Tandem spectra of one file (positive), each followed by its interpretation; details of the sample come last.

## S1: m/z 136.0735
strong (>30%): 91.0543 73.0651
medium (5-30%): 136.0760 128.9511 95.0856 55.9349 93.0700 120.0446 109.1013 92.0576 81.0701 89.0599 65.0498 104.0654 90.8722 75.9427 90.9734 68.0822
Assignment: Composition C6H11NNaO+; not identified further. This ion alone may not settle the call. Some main peaks are unassigned, so the spectrum may be mixed. tR 2.8 min.

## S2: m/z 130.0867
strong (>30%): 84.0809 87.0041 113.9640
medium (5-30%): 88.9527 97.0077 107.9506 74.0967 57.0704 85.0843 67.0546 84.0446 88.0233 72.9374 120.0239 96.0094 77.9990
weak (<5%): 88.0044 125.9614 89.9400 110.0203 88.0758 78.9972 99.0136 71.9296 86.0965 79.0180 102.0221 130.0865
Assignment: Ion C6H12NO2+, likely [M+H]+ of C6H11NO2; structure open. tR 2.8 min.

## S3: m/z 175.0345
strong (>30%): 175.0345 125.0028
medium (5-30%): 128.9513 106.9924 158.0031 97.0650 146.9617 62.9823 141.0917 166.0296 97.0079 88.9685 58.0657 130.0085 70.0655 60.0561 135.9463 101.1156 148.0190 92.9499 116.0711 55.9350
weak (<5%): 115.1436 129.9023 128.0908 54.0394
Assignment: Not annotated. tR 3.0 min.

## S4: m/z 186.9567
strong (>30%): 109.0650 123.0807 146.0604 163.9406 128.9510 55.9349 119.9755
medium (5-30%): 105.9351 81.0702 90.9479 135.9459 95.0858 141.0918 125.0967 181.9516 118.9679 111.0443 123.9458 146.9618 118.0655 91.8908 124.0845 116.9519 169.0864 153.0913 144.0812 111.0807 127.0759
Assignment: Likely inorganic or metal-containing ion. (p = 0.80). tR 3.0 min.

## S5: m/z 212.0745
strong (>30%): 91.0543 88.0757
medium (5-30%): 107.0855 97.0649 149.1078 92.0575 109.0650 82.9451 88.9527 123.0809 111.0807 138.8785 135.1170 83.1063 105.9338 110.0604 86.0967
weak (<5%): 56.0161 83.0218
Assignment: Ion C10H14NO2S+, likely [M+H]+ of C10H13NO2S; structure open. Likely class: Benzene and substituted derivatives. (p = 0.88). tR 3.1 min.
Assigned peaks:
  m/z 88.0757 C4H10NO+ (loss of C6H4OS)
  m/z 91.0543 C7H7+ (loss of C3H7NO2S)
  m/z 97.0649 C6H9O+ (loss of C4H5NOS)
  m/z 107.0855 C8H11+ (loss of C2H3NO2S)
  m/z 109.0650 C7H9O+ (loss of C3H5NOS)
  m/z 110.0604 C6H8NO+ (loss of C4H6OS)
  m/z 111.0807 C7H11O+ (loss of C3H3NOS)
  m/z 123.0809 C8H11O+ (loss of C2H3NOS)
Possible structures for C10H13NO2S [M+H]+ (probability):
  S-Benzyl-cysteine, NC(CSCc1ccccc1)C(=O)O (0.29)
  other (0.71)

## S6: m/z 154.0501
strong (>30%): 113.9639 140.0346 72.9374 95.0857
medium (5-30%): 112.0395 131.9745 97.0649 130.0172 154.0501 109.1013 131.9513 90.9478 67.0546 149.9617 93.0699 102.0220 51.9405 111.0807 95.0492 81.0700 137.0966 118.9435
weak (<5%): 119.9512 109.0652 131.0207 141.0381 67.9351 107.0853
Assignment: Ion C7H8NO3+, likely [M+H]+ of C7H7NO3; structure open. tR 3.1 min.

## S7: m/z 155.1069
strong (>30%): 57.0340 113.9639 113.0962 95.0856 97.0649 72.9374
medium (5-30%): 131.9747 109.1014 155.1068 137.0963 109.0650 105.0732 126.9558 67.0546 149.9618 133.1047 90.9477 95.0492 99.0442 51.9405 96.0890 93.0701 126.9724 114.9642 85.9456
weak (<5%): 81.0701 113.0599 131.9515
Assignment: Ion C9H15O2+, likely [M+H]+ of C9H14O2; structure open. Likely class: Organooxygen compounds. (p = 0.89). tR 3.2 min.
Assigned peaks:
  m/z 57.0340 C3H5O+ (loss of C6H10O)
  m/z 67.0546 C5H7+ (loss of C4H8O2)
  m/z 81.0701 C6H9+ (loss of C3H6O2)
  m/z 93.0701 C7H9+ (loss of C2H6O2)
  m/z 95.0492 C6H7O+ (loss of C3H8O)
  m/z 95.0856 C7H11+ (loss of C2H4O2)
  m/z 97.0649 C6H9O+ (loss of C3H6O)
  m/z 99.0442 C5H7O2+ (loss of C4H8)
  m/z 109.0650 C7H9O+ (loss of C2H6O)
  m/z 109.1014 C8H13+ (loss of CH2O2)
  m/z 113.0599 C6H9O2+ (loss of C3H6)
  m/z 113.0962 C7H13O+ (loss of C2H2O)
  m/z 137.0963 C9H13O+ (loss of H2O)
  m/z 155.1068 C9H15O2+ (precursor)
Possible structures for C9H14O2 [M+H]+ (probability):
  non-3-ene-2,7-dione, CCC(=O)CCC=CC(C)=O (0.26)
  4-methyloct-3-ene-2,6-dione, CCC(=O)CC(C)=CC(C)=O (0.15)
  4-methyloct-4-ene-3,6-dione, CCC(=O)C=C(C)C(=O)CC (0.05)
  other (0.54)

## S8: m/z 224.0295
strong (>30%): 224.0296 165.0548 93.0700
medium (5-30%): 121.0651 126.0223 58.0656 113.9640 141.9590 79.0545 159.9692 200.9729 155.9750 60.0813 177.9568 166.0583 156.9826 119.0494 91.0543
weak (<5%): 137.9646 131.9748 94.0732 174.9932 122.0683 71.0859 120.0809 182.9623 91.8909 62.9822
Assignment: Not annotated. tR 3.2 min.

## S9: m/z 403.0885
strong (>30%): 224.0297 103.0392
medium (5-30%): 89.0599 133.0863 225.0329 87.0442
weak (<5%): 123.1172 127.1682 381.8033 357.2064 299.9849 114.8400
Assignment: Low-mass fragments fit 133.0863 C6H13O3+, 103.0392 C4H7O3+, 89.0599 C4H9O2+, 87.0442 C4H7O2+. tR 3.2 min.

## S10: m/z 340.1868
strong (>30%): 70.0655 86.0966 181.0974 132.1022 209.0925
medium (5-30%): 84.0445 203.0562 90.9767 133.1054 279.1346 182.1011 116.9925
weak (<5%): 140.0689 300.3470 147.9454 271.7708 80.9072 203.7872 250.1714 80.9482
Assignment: Tentatively CCC(C)C(NC(=O)C1CCC(=O)N1)C(=O)N1CCCC1C(=O)O or a related isomer (C16H25N3O5, [M+H]+). (p = 0.50). tR 3.4 min.
Assigned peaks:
  m/z 70.0655 C4H8N+
  m/z 84.0445 C4H6NO+
  m/z 86.0966 C5H12N+
  m/z 116.9925 C2HN2O4+
  m/z 132.1022 C6H14NO2+
  m/z 181.0974 C9H13N2O2+ (loss of C7H13NO3)
  m/z 209.0925 C10H13N2O3+ (loss of C6H13NO2)
  m/z 279.1346 C14H19N2O4+ (loss of C2H7NO)
Possible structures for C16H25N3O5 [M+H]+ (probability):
  CCC(C)C(NC(=O)C1CCC(=O)N1)C(=O)N1CCCC1C(=O)O (0.06)
  CC(C)CC(NC(=O)C1CCCN1C(=O)C1CCC(=O)N1)C(=O)O (in silico) (0.03)
  CCC(C)C(NC(=O)C1CCCN1C(=O)C1CCC(=O)N1)C(=O)O (in silico) (0.03)
  other (0.88)

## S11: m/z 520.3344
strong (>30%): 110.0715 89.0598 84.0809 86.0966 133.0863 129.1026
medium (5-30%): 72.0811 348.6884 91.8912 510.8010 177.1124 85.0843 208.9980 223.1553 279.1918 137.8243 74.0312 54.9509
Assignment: Composition C22H50NO12+; not identified further. Likely class: Organooxygen compounds. A better scan would help confirm this. (p = 0.95). tR 3.4 min.
Assigned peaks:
  m/z 89.0598 C4H9O2+
  m/z 133.0863 C6H13O3+
  m/z 177.1124 C8H17O4+
  m/z 223.1553 C10H23O5+

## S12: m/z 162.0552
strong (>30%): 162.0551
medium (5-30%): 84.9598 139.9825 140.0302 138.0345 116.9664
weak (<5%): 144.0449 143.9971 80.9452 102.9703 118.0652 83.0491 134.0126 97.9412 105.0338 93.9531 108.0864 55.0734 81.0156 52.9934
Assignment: Likely metal adduct ion. (p = 0.53). tR 3.4 min.

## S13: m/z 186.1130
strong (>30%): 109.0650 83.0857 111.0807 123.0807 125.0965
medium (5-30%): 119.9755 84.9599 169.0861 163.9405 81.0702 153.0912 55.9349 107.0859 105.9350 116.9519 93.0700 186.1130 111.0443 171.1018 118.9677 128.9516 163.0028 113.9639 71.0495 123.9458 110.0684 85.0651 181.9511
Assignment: Tentative composition C9H16NO3+. (p = 0.81). tR 3.6 min.
Assigned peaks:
  m/z 71.0495 C4H7O+ (loss of C5H9NO2)
  m/z 81.0702 C6H9+ (loss of C3H7NO3)
  m/z 83.0857 C6H11+ (loss of C3H5NO3)
  m/z 85.0651 C5H9O+ (loss of C4H7NO2)
  m/z 93.0700 C7H9+ (loss of C2H7NO3)
  m/z 107.0859 C8H11+ (loss of CH5NO3)
  m/z 109.0650 C7H9O+ (loss of C2H7NO2)
  m/z 111.0443 C6H7O2+ (loss of C3H9NO)
  m/z 111.0807 C7H11O+ (loss of C2H5NO2)
  m/z 123.0807 C8H11O+ (loss of CH5NO2)
  m/z 125.0965 C8H13O+ (loss of CH3NO2)
  m/z 169.0861 C9H13O3+ (loss of NH3)
  m/z 186.1130 C9H16NO3+ (precursor)

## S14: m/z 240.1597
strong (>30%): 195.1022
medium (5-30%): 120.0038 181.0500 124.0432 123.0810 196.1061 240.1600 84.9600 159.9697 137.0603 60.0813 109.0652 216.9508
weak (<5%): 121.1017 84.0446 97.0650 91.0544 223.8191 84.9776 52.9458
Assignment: Tentative composition C13H22NO3+. (p = 0.86). tR 3.6 min.
Assigned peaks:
  m/z 60.0813 C3H10N+ (loss of C10H12O3)
  m/z 84.0446 C4H6NO+ (loss of C9H16O2)
  m/z 91.0544 C7H7+ (loss of C6H15NO3)
  m/z 97.0650 C6H9O+ (loss of C7H13NO2)
  m/z 109.0652 C7H9O+ (loss of C6H13NO2)
  m/z 121.1017 C9H13+ (loss of C4H9NO3)
  m/z 123.0810 C8H11O+ (loss of C5H11NO2)
  m/z 137.0603 C8H9O2+ (loss of C5H13NO)
  m/z 195.1022 C11H15O3+ (loss of C2H7N)
  m/z 240.1600 C13H22NO3+ (precursor)

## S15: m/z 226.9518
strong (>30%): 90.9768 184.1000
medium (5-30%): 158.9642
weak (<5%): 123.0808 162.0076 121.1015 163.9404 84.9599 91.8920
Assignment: Likely inorganic or metal-containing ion. A better scan would help confirm this. (p = 0.78). tR 4.0 min.

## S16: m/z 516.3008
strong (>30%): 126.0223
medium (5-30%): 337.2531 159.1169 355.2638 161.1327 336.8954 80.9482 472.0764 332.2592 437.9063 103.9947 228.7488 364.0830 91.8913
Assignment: Likely taurohyocholic acid, CC(CCC(=O)NCCS(=O)(=O)O)C1CCC2C3C(O)C(O)C4CC(O)CCC4(C)C3CCC12C or a close isomer (C26H45NO7S, [M+H]+). Likely class: Steroids and steroid derivatives. (p = 0.73). tR 4.2 min.
Assigned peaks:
  m/z 126.0223 C2H8NO3S+
  m/z 159.1169 C12H15+
  m/z 161.1327 C12H17+
  m/z 332.2592 C21H34NO2+ (loss of C5H12O5S)
  m/z 337.2531 C24H33O+ (loss of C2H13NO6S)
  m/z 355.2638 C24H35O2+ (loss of C2H11NO5S)
Possible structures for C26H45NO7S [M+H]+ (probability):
  taurohyocholic acid, CC(CCC(=O)NCCS(=O)(=O)O)C1CCC2C3C(O)C(O)C4CC(O)CCC4(C)C3CCC12C (0.10)
  CC(CCC(=O)NCCS(=O)(=O)O)C1CCC2C3(O)CCC4CC(O)CCC4(C)C3CC(O)C12C (0.06)
  other (0.84)

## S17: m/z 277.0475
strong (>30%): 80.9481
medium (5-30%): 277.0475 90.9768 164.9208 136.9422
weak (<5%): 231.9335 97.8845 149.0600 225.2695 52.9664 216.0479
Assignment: Likely inorganic or metal-containing ion. (p = 0.65). tR 4.3 min.

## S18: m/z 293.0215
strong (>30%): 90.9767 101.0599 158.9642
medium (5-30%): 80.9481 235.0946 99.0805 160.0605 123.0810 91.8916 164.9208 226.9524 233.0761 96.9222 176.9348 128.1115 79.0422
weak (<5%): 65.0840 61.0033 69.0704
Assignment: Tentative composition C15H10KO4+. This ion alone may not settle the call. Some main peaks are unassigned, so the spectrum may be mixed. tR 4.4 min.

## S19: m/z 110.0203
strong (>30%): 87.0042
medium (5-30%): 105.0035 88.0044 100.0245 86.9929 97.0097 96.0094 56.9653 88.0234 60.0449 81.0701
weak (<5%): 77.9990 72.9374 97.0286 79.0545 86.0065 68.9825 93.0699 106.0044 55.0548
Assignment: Likely magnesium adduct ion: MgC2H4N3O+. (p = 0.91). tR 4.5 min.

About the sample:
Sample origin: Rattus norvegicus
MS platform: Q Exactive
Sample metadata: sex: male; time: baseline
Project: Nicotine Feeding Response Metabolomics
Repository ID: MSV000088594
